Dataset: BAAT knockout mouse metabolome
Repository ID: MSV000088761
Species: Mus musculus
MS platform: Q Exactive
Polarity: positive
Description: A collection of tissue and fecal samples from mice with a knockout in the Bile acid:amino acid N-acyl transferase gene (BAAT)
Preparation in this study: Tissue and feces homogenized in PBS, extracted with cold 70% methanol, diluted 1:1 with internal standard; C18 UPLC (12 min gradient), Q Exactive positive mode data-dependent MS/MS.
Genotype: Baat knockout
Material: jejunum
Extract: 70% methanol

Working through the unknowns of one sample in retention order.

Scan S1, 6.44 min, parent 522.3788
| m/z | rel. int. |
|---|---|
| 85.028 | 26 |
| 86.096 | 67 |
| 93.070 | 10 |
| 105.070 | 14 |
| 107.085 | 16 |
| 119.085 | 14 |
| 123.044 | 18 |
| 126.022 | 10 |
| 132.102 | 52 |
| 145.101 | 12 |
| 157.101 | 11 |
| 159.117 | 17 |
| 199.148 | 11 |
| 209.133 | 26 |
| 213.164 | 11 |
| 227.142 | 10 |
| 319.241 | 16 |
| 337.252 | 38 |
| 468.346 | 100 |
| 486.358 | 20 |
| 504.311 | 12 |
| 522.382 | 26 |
Likely Leucocholic acid, CC(C)CC(NC(=O)CCC(C)C1CCC2C3C(O)CC4CC(O)CCC4(C)C3CC(O)C12C)C(=O)O or a close isomer (C30H51NO6, [M+H]+).
Peak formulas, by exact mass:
  522.382 precursor
  486.358 C30H48NO4+ loss of 2 H2O
  468.346 C30H46NO3+ loss of 3 H2O
  227.142 C16H19O+
  213.164 C16H21+
  209.133 C16H17+
  199.148 C15H19+
  159.117 C12H15+
  157.101 C12H13+
  145.101 C11H13+
  132.102 C6H14NO2+
  123.044 C7H7O2+
  119.085 C9H11+
  107.085 C8H11+
  105.070 C8H9+
  93.070 C7H9+
  86.096 C5H12N+
  85.028 C4H5O2+

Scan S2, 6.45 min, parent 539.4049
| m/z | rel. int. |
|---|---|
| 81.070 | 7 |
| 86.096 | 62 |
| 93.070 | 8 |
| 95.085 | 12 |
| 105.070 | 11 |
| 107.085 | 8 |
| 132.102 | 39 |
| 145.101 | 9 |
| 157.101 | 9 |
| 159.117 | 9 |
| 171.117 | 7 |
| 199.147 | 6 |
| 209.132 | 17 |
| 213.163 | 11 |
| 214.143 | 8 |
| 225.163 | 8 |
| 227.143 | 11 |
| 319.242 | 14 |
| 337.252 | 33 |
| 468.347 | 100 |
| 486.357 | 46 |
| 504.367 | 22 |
Likely Leucocholic acid, CC(C)CC(NC(=O)CCC(C)C1CCC2C3C(O)CC4CC(O)CCC4(C)C3CC(O)C12C)C(=O)O or a close isomer (C30H51NO6, [M+NH4]+). Class: Steroids and steroid derivatives.
Peak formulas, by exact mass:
  504.367 C30H50NO5+ loss of H2O + NH3
  486.357 C30H48NO4+ loss of 2 H2O + NH3
  468.347 C30H46NO3+ loss of H9NO3
  227.143 C16H19O+
  225.163 C17H21+
  214.143 C11H20NO3+
  213.163 C16H21+
  209.132 C16H17+
  171.117 C13H15+
  159.117 C12H15+
  157.101 C12H13+
  145.101 C11H13+
  132.102 C6H14NO2+
  107.085 C8H11+
  105.070 C8H9+
  95.085 C7H11+
  93.070 C7H9+
  86.096 C5H12N+
  81.070 C6H9+
Candidates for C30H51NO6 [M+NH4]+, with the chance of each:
  Leucocholic acid, CC(C)CC(NC(=O)CCC(C)C1CCC2C3C(O)CC4CC(O)CCC4(C)C3CC(O)C12C)C(=O)O: 0.81
  not listed: 0.19

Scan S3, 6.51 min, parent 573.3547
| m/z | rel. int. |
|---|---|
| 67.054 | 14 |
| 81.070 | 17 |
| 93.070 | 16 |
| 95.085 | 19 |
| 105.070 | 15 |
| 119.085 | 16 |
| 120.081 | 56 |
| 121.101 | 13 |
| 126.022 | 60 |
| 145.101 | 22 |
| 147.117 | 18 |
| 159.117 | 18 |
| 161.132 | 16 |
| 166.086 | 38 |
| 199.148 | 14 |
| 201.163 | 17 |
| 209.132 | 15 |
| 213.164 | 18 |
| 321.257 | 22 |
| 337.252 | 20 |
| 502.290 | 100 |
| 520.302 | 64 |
Likely formula C29H49NO7S ([M+NH4]+, ion C29H53N2O7S+).
Peak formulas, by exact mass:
  337.252 C16H37N2O3S+
  321.257 C16H37N2O2S+
  213.164 C16H21+
  201.163 C15H21+
  199.148 C15H19+
  166.086 C9H12NO2+
  161.132 C12H17+
  159.117 C12H15+
  147.117 C11H15+
  145.101 C11H13+
  126.022 C2H8NO3S+
  121.101 C9H13+
  120.081 C8H10N+
  119.085 C9H11+
  105.070 C8H9+
  95.085 C7H11+
  93.070 C7H9+
  81.070 C6H9+
  67.054 C5H7+

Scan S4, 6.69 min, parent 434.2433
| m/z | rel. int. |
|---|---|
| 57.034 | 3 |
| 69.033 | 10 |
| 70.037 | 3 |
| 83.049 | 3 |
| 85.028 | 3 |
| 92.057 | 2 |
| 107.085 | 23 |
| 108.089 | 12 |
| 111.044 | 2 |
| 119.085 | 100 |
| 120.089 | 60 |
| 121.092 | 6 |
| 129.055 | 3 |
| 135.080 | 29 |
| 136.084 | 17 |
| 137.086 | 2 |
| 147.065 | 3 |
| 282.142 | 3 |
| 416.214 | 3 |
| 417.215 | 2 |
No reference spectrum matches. Formula candidates: C26H32N3O3+, score 0.87. If right, neutral C26H31N3O3, [M+H]+. If C26H32N3O3+: fragment formulas: 135.080 C9H11O+, 119.085 C9H11+, 107.085 C8H11+, 69.033 C4H5O+.

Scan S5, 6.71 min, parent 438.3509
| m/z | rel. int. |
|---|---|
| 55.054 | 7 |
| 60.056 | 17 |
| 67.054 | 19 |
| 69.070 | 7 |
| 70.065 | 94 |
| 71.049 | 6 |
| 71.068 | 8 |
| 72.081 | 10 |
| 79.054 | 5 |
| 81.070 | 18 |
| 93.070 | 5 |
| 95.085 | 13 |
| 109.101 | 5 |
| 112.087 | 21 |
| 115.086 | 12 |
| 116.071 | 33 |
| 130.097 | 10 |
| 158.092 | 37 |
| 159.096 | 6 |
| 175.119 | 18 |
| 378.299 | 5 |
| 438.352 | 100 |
Best ion formula, uncertain: C24H45N4O3+. What was isolated is the M+1 isotope of that ion.

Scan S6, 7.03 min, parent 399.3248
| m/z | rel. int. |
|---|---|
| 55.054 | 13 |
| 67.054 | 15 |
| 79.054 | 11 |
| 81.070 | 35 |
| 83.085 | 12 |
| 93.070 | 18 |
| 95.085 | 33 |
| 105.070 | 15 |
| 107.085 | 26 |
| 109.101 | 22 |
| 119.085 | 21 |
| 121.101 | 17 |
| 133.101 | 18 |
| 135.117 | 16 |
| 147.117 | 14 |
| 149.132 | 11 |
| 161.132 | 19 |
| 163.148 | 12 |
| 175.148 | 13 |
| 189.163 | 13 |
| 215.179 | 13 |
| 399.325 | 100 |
Likely formula C27H46O4 ([M+H-2H2O]+, ion C27H43O2+). Class: Steroids and steroid derivatives.
Peak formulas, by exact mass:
  399.325 precursor
  215.179 C16H23+ loss of C11H20O2
  189.163 C14H21+
  175.148 C13H19+
  163.148 C12H19+
  161.132 C12H17+
  149.132 C11H17+
  147.117 C11H15+
  135.117 C10H15+
  133.101 C10H13+
  121.101 C9H13+
  119.085 C9H11+
  109.101 C8H13+
  107.085 C8H11+
  105.070 C8H9+
  95.085 C7H11+
  93.070 C7H9+
  83.085 C6H11+
  81.070 C6H9+
  79.054 C6H7+
  67.054 C5H7+
  55.054 C4H7+
Candidates, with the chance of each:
  3beta,7beta-Dihydroxy-5beta-cholestan-26-oic acid, CC(CCCC(C)C1CCC2C3C(O)CC4CC(O)CCC4(C)C3CCC12C)C(=O)O as [M+H-2H2O]+: 0.21
  3-hydroxy-5-cholestenoic acid, CC(CCCC(C)C1CCC2C3CC=C4CC(O)CCC4(C)C3CCC12C)C(=O)O as [M+H-H2O]+: 0.20
  not listed: 0.59

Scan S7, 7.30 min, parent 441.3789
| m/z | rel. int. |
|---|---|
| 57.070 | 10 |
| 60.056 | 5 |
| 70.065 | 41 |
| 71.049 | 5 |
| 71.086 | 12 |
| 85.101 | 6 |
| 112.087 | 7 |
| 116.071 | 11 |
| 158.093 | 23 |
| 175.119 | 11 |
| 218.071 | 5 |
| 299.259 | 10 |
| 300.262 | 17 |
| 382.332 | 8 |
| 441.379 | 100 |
Tentatively CCCCCCCCCCCCCCCCCC(=O)NC(CCCN=C(N)N)C(=O)O or a related isomer (C24H48N4O3, [M+H]+).
Peak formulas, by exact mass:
  441.379 precursor
  382.332 C23H44NO3+ loss of CH5N3
  299.259 C18H35O3+ loss of C6H14N4
  175.119 C6H15N4O2+
  158.093 C6H12N3O2+
  116.071 C5H10NO2+
  112.087 C5H10N3+
  85.101 C6H13+
  71.086 C5H11+
  71.049 C4H7O+
  70.065 C4H8N+
  57.070 C4H9+
Candidates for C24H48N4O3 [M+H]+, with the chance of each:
  CCCCCCCCCCCCCCCCCC(=O)NC(CCCN=C(N)N)C(=O)O: 0.25
  not listed: 0.75

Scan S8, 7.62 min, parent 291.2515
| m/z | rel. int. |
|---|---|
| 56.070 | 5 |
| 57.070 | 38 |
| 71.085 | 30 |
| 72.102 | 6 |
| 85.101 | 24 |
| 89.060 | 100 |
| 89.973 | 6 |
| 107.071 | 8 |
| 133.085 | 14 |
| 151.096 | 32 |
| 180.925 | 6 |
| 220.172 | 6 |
Tentatively 2-[2-(2-decoxyethoxy)ethoxy]ethanol, CCCCCCCCCCOCCOCCOCCO or a related isomer (C16H34O4, [M+H]+).
Peak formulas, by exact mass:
  151.096 C6H15O4+ loss of C10H20
  107.071 C4H11O3+ loss of C12H24O
  85.101 C6H13+
  71.085 C5H11+
  57.070 C4H9+
Candidates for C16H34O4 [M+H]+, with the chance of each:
  2-[2-(2-decoxyethoxy)ethoxy]ethanol, CCCCCCCCCCOCCOCCOCCO: 0.53
  2-[2-(2-decan-2-yloxyethoxy)ethoxy]ethanol, CCCCCCCCC(C)OCCOCCOCCO: 0.04
  not listed: 0.43
